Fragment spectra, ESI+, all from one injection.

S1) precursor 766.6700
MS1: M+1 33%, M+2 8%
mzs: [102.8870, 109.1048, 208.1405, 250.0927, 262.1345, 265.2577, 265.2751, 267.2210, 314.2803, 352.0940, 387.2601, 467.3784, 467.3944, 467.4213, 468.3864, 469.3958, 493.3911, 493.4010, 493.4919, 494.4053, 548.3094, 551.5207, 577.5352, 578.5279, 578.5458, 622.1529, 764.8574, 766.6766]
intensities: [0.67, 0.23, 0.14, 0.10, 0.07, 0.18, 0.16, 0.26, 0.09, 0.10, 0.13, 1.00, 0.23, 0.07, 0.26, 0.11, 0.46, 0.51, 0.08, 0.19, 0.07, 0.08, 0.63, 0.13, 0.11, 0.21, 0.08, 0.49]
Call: Formula: undetermined. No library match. Eluted at 816 s. CE 15.

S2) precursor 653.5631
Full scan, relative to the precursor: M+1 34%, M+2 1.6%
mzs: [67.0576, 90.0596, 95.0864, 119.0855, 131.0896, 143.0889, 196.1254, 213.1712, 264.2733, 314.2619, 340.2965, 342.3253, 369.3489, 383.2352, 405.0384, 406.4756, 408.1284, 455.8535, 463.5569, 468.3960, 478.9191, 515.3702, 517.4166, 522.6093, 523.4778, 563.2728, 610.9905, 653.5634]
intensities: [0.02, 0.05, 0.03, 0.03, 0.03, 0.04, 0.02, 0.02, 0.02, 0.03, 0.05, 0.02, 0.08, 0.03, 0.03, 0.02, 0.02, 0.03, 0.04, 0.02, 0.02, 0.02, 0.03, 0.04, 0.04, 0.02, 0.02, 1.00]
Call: Ion formula probably C42H78KO2+. This ion alone may not settle the call. Eluted at 809 s. CE 15.

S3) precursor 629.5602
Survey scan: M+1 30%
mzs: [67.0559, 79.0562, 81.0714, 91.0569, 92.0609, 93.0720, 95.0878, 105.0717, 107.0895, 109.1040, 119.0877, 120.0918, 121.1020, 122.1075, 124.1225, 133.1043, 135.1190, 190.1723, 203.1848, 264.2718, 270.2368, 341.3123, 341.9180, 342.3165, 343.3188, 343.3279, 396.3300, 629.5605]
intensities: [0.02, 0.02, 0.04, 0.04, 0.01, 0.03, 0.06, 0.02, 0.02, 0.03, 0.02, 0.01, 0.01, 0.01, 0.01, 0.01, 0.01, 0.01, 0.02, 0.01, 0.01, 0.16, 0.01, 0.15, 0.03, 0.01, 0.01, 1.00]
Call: Formula: undetermined. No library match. Eluted at 823 s. CE 15.

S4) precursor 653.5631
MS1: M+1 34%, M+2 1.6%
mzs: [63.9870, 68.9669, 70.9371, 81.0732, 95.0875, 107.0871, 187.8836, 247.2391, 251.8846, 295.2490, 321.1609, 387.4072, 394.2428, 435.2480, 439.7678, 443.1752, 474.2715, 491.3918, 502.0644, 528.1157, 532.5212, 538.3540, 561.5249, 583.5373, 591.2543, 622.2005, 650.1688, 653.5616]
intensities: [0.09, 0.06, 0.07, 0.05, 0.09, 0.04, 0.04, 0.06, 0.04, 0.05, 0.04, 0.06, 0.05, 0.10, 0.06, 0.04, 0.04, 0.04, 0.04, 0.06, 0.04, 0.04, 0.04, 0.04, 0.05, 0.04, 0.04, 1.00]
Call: Ion formula probably C42H78KO2+. This ion alone may not settle the call. Eluted at 809 s. CE 15.

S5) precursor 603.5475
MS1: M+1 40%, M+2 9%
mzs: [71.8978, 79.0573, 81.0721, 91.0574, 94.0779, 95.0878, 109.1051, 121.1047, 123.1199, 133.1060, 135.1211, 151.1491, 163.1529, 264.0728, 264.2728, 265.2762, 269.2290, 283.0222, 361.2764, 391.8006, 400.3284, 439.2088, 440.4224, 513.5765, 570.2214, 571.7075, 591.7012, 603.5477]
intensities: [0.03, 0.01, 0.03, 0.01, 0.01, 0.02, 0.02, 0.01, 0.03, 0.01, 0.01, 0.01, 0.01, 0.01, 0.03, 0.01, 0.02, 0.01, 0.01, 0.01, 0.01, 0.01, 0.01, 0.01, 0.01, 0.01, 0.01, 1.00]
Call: Formula: undetermined. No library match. Eluted at 806 s. CE 15.

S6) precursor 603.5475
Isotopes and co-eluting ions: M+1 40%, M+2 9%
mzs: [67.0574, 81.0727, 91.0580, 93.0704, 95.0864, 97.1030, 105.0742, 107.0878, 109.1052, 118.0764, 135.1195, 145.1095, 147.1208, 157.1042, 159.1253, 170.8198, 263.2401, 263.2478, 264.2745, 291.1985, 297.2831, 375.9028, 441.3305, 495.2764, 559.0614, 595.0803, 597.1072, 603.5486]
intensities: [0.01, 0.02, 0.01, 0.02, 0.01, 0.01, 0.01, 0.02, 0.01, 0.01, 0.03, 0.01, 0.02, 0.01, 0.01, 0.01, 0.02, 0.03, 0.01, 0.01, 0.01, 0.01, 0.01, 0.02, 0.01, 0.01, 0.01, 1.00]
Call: Formula: undetermined. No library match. Eluted at 806 s. CE 15.

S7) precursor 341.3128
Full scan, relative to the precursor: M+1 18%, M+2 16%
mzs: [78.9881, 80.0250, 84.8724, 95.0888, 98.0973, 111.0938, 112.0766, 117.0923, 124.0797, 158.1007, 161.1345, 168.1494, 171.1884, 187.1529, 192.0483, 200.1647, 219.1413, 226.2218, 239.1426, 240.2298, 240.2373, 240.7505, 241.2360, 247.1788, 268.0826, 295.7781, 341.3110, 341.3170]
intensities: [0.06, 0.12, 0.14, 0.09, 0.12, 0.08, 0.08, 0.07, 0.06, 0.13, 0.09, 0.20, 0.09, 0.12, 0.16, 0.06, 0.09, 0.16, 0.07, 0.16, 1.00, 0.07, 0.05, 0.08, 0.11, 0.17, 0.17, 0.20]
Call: Formula: undetermined. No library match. Eluted at 817 s. CE 15.

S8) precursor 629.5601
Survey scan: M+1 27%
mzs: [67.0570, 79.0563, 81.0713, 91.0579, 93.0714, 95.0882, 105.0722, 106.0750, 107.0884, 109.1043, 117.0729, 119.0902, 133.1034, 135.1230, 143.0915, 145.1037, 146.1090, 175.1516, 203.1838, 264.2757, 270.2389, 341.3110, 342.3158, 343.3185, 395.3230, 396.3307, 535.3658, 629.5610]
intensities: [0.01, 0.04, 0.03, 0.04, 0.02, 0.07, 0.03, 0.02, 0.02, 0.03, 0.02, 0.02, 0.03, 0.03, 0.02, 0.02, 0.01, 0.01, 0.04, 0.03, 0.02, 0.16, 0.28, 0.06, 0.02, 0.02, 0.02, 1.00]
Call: Formula: undetermined. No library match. Eluted at 813 s. CE 15.

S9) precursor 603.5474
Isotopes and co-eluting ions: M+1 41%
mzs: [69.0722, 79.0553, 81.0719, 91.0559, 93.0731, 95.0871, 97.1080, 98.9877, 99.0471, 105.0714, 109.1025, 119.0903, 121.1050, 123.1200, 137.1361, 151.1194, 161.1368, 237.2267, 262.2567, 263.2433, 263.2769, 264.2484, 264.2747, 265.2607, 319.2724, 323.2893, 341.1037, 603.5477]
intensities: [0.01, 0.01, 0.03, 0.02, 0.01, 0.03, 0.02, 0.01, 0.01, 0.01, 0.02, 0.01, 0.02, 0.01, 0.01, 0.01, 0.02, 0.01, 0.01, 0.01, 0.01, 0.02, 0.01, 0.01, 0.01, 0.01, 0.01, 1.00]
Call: Formula: undetermined. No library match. Eluted at 817 s. CE 15.

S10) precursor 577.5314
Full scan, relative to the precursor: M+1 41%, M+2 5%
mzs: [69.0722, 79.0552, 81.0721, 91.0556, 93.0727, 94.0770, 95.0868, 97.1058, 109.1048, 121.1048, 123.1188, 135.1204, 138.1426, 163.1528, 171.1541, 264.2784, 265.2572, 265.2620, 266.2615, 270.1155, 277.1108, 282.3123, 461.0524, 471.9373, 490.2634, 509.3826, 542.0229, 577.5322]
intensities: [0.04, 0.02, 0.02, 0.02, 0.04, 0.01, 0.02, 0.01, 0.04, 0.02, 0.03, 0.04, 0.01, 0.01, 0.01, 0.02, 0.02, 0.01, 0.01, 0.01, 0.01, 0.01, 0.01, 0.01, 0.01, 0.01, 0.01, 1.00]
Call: Formula: undetermined. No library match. Eluted at 814 s. CE 15.

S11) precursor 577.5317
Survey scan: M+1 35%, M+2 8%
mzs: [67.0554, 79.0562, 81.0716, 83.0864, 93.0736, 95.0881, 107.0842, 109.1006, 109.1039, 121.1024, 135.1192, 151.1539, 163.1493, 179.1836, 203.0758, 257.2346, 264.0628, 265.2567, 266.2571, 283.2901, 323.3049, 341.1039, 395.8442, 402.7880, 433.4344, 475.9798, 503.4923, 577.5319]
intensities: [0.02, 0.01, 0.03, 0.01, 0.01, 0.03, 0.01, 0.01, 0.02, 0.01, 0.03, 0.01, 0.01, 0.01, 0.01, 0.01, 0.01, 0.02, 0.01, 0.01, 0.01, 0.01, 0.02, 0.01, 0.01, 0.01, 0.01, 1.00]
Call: Formula: undetermined. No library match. Eluted at 825 s. CE 15.

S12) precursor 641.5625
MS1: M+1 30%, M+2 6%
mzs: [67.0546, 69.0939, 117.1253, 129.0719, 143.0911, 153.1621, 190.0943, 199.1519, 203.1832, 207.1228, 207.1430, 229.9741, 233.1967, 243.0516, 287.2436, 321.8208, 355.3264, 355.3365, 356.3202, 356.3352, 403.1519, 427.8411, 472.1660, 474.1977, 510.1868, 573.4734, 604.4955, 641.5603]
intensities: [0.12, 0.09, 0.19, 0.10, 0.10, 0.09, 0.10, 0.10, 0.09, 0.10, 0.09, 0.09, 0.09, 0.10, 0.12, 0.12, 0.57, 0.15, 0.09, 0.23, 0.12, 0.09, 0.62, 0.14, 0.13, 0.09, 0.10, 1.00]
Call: Formula: undetermined. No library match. Eluted at 820 s. CE 15.

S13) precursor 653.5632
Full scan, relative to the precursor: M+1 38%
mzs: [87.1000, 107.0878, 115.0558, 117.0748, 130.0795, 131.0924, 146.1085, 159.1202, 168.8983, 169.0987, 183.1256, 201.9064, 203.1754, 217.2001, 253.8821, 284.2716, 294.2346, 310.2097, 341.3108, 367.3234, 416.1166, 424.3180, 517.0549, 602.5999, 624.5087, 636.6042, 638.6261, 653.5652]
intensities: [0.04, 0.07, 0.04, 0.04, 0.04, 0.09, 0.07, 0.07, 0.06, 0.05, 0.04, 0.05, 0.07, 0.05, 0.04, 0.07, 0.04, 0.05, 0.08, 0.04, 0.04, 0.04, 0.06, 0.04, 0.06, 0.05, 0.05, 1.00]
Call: Composition C42H78KO2+; not identified further. This ion alone may not settle the call. Eluted at 819 s. CE 15.

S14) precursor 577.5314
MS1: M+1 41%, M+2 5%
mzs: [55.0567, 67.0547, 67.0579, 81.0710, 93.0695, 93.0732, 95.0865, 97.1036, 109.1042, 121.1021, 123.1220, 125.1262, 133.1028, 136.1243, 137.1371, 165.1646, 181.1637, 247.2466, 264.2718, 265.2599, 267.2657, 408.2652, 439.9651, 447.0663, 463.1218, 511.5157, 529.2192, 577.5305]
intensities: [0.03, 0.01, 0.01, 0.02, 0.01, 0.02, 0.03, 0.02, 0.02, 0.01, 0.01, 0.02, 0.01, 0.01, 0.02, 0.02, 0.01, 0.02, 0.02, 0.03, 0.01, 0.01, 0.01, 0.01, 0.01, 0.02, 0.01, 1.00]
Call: Formula: undetermined. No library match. Eluted at 813 s. CE 15.

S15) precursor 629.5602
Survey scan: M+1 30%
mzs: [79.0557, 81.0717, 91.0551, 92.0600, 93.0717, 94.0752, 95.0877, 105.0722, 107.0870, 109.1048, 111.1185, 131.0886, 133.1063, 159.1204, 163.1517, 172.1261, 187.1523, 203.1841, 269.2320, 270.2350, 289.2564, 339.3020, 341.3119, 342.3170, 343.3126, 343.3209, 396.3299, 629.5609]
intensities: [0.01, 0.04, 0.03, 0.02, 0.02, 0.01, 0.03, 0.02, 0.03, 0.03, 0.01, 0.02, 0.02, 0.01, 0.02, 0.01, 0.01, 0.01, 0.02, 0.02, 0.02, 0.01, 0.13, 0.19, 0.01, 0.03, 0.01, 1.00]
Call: Formula: undetermined. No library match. Eluted at 824 s. CE 15.

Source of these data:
Instrument: Waters SYNAPT G2-S
